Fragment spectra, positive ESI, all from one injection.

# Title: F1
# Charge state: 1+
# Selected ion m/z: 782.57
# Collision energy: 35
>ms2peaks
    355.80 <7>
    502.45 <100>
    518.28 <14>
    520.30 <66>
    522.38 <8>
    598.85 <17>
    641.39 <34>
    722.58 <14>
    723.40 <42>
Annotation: Best ion formula, uncertain: C44H81NO8P+. The call may need more than this one scan. Retention 2717 s.

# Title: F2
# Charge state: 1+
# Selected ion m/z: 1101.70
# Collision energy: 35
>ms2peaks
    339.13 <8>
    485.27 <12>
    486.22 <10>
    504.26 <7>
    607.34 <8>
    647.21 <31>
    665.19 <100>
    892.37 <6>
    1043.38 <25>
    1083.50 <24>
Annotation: Best ion formula, uncertain: C60H93N8O11+. This scan alone may not settle the call. Retention 2679 s.

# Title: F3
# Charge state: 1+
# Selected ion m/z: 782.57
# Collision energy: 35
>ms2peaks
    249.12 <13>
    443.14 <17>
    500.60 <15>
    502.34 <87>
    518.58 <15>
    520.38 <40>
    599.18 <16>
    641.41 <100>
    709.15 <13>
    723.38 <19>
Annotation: Best ion formula, uncertain: C44H81NO8P+. The call may need more than this one scan. Retention 2733 s.

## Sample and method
Species named by the depositors: Spinacia oleracea
Instrument: LTQ-FT (Thermo Fisher Scientific)
Sample: cultivar: Wasesaradaakari; treatment: normal film; tissue: leaf
